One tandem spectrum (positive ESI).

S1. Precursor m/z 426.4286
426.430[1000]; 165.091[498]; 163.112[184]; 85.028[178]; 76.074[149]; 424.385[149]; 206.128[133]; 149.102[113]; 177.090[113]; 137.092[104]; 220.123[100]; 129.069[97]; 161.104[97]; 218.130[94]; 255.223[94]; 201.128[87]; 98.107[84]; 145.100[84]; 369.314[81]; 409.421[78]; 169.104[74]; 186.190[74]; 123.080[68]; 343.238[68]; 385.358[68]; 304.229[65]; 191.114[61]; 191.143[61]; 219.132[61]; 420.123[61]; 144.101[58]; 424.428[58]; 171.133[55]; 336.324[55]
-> Tentative composition C27H56NO2+. A better scan would help confirm this. Eluted at 9.4 min.

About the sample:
Sample origin: Homo sapiens
MS platform: maXis impact HD
Extract: 90% ethanol-water
Method: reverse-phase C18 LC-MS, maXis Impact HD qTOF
Material: stool (fecal swab)
Project: American Gut Phase 1 - Metabolomics
Accession: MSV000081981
